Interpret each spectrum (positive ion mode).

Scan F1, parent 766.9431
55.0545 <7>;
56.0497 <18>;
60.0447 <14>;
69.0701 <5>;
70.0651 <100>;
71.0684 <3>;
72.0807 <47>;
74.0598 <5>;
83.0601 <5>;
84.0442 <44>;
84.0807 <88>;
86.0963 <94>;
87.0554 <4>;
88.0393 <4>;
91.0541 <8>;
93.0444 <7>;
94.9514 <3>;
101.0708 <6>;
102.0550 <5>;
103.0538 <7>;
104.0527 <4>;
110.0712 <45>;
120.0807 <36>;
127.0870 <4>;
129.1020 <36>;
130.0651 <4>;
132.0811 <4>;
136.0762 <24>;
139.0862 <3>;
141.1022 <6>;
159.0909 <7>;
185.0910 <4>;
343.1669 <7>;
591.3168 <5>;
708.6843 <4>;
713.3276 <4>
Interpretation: Fragments with one fitting formula: 159.0909 C10H11N2+, 141.1022 C7H13N2O+, 129.1020 C6H13N2O+, 120.0807 C8H10N+, 110.0712 C5H8N3+, 103.0538 C8H7+, 101.0708 C4H9N2O+, 93.0444 C5H5N2+, 91.0541 C7H7+, 86.0963 C5H12N+, 84.0807 C5H10N+, 84.0442 C4H6NO+, 83.0601 C4H7N2+, 74.0598 C3H8NO+, 72.0807 C4H10N+, 70.0651 C4H8N+, 60.0447 C2H6NO+, 56.0497 C3H6N+, 55.0545 C4H7+. Often a marker: 120.0807 (phenylalanine immonium), 110.0712 (histidine immonium), 86.0963 (leucine or isoleucine immonium); isomers are possible. No formula scored well. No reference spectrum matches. RT = 357 s

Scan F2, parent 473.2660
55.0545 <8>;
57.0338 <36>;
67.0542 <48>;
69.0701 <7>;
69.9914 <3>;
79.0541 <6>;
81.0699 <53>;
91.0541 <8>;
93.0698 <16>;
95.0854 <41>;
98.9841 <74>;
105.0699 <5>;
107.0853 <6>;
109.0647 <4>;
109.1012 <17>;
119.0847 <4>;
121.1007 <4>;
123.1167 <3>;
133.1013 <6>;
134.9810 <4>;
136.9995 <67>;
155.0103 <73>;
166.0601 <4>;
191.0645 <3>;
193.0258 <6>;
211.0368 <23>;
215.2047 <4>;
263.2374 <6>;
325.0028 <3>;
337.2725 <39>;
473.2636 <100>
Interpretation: Fragments with one fitting formula: 133.1013 C10H13+, 121.1007 C9H13+, 109.1012 C8H13+, 109.0647 C7H9O+, 107.0853 C8H11+, 105.0699 C8H9+, 95.0854 C7H11+, 93.0698 C7H9+, 91.0541 C7H7+, 81.0699 C6H9+, 79.0541 C6H7+, 69.0701 C5H9+, 67.0542 C5H7+, 57.0338 C3H5O+, 55.0545 C4H7+. Formula candidates: C24H42O7P+ 0.19. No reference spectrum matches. RT = 259 s

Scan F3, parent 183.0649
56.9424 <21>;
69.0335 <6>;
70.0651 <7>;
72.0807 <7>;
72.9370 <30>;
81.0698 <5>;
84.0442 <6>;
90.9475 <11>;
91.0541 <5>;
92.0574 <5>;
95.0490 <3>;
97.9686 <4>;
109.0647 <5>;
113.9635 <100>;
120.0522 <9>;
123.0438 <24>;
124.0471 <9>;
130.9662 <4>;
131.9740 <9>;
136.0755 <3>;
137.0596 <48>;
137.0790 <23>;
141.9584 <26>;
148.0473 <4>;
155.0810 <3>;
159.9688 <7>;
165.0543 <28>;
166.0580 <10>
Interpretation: C9H11O4+; most likely C9H10O4 as [M+H]+. No structure assigned. Some main peaks are unassigned, so the spectrum may be mixed. RT = 114 s

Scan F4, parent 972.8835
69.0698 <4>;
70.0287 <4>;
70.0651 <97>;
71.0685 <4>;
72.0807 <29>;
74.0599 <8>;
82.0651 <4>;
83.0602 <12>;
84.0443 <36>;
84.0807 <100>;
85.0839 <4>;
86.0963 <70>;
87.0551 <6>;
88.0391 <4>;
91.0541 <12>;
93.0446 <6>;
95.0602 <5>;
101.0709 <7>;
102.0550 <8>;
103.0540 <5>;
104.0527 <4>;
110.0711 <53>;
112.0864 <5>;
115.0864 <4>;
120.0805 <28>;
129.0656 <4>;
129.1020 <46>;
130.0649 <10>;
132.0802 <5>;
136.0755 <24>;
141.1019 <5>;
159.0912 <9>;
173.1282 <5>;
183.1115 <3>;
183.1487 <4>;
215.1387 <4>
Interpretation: Fragments with one fitting formula: 173.1282 C8H17N2O2+, 159.0912 C10H11N2+, 136.0755 C8H10NO+, 130.0649 C9H8N+, 129.1020 C6H13N2O+, 120.0805 C8H10N+, 110.0711 C5H8N3+, 103.0540 C8H7+, 102.0550 C4H8NO2+, 101.0709 C4H9N2O+, 93.0446 C5H5N2+, 91.0541 C7H7+, 87.0551 C3H7N2O+, 86.0963 C5H12N+, 84.0807 C5H10N+, 84.0443 C4H6NO+, 83.0602 C4H7N2+, 74.0599 C3H8NO+, 72.0807 C4H10N+, 70.0651 C4H8N+. Often a marker: 136.0755 (tyrosine immonium), 120.0805 (phenylalanine immonium), 110.0711 (histidine immonium); isomers are possible. No formula scored well. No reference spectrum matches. RT = 363 s

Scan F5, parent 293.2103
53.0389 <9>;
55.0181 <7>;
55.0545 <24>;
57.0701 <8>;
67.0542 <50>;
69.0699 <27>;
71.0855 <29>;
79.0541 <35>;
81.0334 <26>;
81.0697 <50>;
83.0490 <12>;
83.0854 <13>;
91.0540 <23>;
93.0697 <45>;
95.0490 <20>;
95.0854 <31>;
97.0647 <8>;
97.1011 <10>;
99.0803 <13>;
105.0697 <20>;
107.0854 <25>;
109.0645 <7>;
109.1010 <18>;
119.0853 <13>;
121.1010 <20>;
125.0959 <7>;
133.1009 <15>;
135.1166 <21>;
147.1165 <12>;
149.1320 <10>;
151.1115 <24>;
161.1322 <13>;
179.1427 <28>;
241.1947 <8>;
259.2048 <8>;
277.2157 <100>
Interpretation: The ion is C18H29O3+. (p = 1.00). RT = 187 s.
Peaks: m/z 179.1427 C12H19O+; m/z 161.1322 C12H17+; m/z 151.1115 C10H15O+; m/z 149.1320 C11H17+; m/z 147.1165 C11H15+; m/z 135.1166 C10H15+; m/z 133.1009 C10H13+; m/z 125.0959 C8H13O+; m/z 121.1010 C9H13+; m/z 119.0853 C9H11+; m/z 109.1010 C8H13+; m/z 109.0645 C7H9O+; m/z 107.0854 C8H11+; m/z 105.0697 C8H9+; m/z 99.0803 C6H11O+; m/z 97.1011 C7H13+; m/z 97.0647 C6H9O+; m/z 95.0854 C7H11+; m/z 95.0490 C6H7O+; m/z 93.0697 C7H9+; m/z 91.0540 C7H7+; m/z 83.0854 C6H11+; m/z 83.0490 C5H7O+; m/z 81.0697 C6H9+; m/z 81.0334 C5H5O+; m/z 79.0541 C6H7+; m/z 71.0855 C5H11+; m/z 69.0699 C5H9+; m/z 67.0542 C5H7+; m/z 57.0701 C4H9+; m/z 55.0545 C4H7+; m/z 55.0181 C3H3O+; m/z 53.0389 C4H5+

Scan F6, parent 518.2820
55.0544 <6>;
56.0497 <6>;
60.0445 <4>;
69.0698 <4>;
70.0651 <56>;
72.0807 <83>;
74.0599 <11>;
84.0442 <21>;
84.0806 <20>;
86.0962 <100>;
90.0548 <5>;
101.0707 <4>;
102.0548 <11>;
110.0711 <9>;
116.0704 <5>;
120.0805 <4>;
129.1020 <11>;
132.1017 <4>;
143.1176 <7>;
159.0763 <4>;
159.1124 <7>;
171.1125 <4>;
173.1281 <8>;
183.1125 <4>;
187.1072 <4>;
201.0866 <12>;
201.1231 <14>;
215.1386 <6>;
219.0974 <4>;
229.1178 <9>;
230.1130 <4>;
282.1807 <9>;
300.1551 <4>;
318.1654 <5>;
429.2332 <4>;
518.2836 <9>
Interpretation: Fragments with one fitting formula: 173.1281 C8H17N2O2+, 159.1124 C7H15N2O2+, 143.1176 C7H15N2O+, 129.1020 C6H13N2O+, 110.0711 C5H8N3+, 102.0548 C4H8NO2+, 90.0548 C3H8NO2+, 86.0962 C5H12N+, 84.0806 C5H10N+, 84.0442 C4H6NO+, 74.0599 C3H8NO+, 72.0807 C4H10N+, 70.0651 C4H8N+, 56.0497 C3H6N+, 55.0544 C4H7+. Often a marker: 86.0962 (leucine or isoleucine immonium), 84.0806 (lysine or pipecolate immonium), 84.0442 (glutamate or glutamine fragment); isomers are possible. No formula scored well. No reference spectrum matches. RT = 135 s

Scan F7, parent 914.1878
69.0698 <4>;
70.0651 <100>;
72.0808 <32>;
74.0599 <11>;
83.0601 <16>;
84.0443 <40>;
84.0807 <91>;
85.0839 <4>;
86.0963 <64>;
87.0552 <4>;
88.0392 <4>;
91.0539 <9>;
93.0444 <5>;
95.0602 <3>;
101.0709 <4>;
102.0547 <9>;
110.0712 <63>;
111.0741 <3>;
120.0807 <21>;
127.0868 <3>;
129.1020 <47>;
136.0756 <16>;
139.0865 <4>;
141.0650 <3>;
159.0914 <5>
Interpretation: Fragments with one fitting formula: 136.0756 C8H10NO+, 129.1020 C6H13N2O+, 120.0807 C8H10N+, 110.0712 C5H8N3+, 102.0547 C4H8NO2+, 91.0539 C7H7+, 86.0963 C5H12N+, 84.0807 C5H10N+, 84.0443 C4H6NO+, 83.0601 C4H7N2+, 74.0599 C3H8NO+, 72.0808 C4H10N+, 70.0651 C4H8N+. Often a marker: 136.0756 (tyrosine immonium), 120.0807 (phenylalanine immonium), 110.0712 (histidine immonium); isomers are possible. No formula scored well. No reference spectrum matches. RT = 372 s

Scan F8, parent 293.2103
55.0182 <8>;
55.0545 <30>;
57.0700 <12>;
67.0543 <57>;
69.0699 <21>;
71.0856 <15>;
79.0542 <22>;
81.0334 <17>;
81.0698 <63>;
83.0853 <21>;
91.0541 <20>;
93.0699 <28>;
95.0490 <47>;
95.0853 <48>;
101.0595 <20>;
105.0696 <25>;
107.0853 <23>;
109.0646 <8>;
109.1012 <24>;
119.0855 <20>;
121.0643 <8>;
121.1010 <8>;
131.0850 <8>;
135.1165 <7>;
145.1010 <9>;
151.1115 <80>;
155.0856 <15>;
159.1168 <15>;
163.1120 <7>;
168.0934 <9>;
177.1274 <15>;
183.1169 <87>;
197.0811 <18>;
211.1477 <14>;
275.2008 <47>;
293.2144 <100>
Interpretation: Mass differences fit H2O to 275.2008. Formula candidates: C18H29O3+ 0.96. If C18H29O3+: fragment formulas: 275.2008 C18H27O2+, 211.1477 C16H19+, 177.1274 C12H17O+, 163.1120 C11H15O+, 159.1168 C12H15+, 155.0856 C12H11+, 151.1115 C10H15O+, 145.1010 C11H13+, 135.1165 C10H15+, 131.0850 C10H11+, 121.1010 C9H13+, 121.0643 C8H9O+, 119.0855 C9H11+, 109.1012 C8H13+, 109.0646 C7H9O+, 107.0853 C8H11+, 105.0696 C8H9+, 101.0595 C5H9O2+, 95.0853 C7H11+, 95.0490 C6H7O+, 93.0699 C7H9+, 91.0541 C7H7+, 83.0853 C6H11+, 81.0698 C6H9+, 81.0334 C5H5O+, 79.0542 C6H7+, 71.0856 C5H11+, 69.0699 C5H9+, 67.0543 C5H7+, 57.0700 C4H9+, 55.0545 C4H7+, 55.0182 C3H3O+. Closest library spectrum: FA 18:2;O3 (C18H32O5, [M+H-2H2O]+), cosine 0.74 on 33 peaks; too weak to name it. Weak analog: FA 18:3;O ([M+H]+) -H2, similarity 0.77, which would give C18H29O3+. RT = 349 s

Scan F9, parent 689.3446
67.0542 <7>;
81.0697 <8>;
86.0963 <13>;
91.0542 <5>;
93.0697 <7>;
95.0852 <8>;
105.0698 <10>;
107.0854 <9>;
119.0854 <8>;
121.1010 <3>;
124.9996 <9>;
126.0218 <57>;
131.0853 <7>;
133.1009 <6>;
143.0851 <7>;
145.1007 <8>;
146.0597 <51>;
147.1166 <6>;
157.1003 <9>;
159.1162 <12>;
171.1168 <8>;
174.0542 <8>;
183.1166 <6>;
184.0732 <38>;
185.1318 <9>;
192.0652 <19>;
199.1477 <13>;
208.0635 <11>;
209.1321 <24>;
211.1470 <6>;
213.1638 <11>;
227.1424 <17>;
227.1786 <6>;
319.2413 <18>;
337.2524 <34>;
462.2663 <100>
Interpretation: Fragments with one fitting formula: 171.1168 C13H15+, 159.1162 C12H15+, 147.1166 C11H15+, 145.1007 C11H13+, 143.0851 C11H11+, 133.1009 C10H13+, 131.0853 C10H11+, 119.0854 C9H11+, 107.0854 C8H11+, 105.0698 C8H9+, 95.0852 C7H11+, 93.0697 C7H9+, 91.0542 C7H7+, 86.0963 C5H12N+, 81.0697 C6H9+, 67.0542 C5H7+. No formula scored well. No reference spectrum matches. RT = 345 s

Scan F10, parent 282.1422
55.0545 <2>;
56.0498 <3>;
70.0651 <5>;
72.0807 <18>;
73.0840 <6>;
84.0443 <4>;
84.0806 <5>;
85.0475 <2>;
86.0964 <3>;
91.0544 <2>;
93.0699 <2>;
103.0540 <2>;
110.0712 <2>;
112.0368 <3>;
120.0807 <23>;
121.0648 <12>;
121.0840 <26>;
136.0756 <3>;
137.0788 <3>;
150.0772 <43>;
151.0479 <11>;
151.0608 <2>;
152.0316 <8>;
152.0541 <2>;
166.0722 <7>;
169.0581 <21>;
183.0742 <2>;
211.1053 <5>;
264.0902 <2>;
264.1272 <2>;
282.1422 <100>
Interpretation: C11H21N3NaO4+; most likely C11H21N3O4 as [M+Na]+. No structure assigned. (p = 0.83). RT = 41 s.
Peaks: m/z 282.1422 precursor; m/z 211.1053 C8H16N2NaO3+; m/z 183.0742 C6H12N2NaO3+; m/z 169.0581 C5H10N2NaO3+; m/z 152.0316 C5H7NNaO3+; m/z 151.0479 C5H8N2NaO2+; m/z 136.0756 C8H10NO+; m/z 121.0648 C8H9O+; m/z 120.0807 C8H10N+; m/z 112.0368 C3H7NNaO2+; m/z 91.0544 C7H7+; m/z 86.0964 C5H12N+; m/z 84.0806 C5H10N+; m/z 84.0443 C4H6NO+; m/z 72.0807 C4H10N+; m/z 70.0651 C4H8N+; m/z 56.0498 C3H6N+; m/z 55.0545 C4H7+

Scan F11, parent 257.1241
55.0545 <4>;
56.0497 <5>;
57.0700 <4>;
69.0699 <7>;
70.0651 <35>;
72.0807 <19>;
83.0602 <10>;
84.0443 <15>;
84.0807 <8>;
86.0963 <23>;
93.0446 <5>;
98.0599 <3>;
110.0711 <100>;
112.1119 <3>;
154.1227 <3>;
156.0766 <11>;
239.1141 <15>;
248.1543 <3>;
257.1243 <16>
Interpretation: Tentatively Histidylthreonine, CC(O)C(NC(=O)C(N)Cc1c[nH]cn1)C(=O)O or a related isomer (C10H16N4O4, [M+H]+). (p = 0.52). RT = 91 s.
Peaks: m/z 257.1243 precursor; m/z 239.1141 C10H15N4O3+; m/z 156.0766 C6H10N3O2+; m/z 110.0711 C5H8N3+; m/z 93.0446 C5H5N2+; m/z 86.0963 C5H12N+; m/z 84.0807 C5H10N+; m/z 84.0443 C4H6NO+; m/z 83.0602 C4H7N2+; m/z 72.0807 C4H10N+; m/z 70.0651 C4H8N+; m/z 69.0699 C5H9+; m/z 57.0700 C4H9+; m/z 56.0497 C3H6N+; m/z 55.0545 C4H7+
Structure candidates for C10H16N4O4 [M+H]+, most likely first: 0.42 Histidylthreonine, CC(O)C(NC(=O)C(N)Cc1c[nH]cn1)C(=O)O; 0.58 other

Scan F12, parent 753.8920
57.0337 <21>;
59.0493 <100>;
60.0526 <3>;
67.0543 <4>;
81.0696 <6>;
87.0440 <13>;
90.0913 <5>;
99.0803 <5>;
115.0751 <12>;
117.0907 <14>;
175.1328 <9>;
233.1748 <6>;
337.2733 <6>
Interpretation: Fragments with one fitting formula: 117.0907 C6H13O2+, 115.0751 C6H11O2+, 99.0803 C6H11O+, 87.0440 C4H7O2+, 81.0696 C6H9+, 59.0493 C3H7O+, 57.0337 C3H5O+. No formula scored well. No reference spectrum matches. RT = 311 s

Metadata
Sample origin: Mus musculus
MS platform: Q Exactive
Preparation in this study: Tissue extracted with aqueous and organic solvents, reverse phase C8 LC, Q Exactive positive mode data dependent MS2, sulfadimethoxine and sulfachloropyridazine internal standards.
Time: 12 days post infection
Material: small intestine contents
Treatment: uninfected control
Method: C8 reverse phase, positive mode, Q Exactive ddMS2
Title: Mice GIMap Small-Intestine Positive
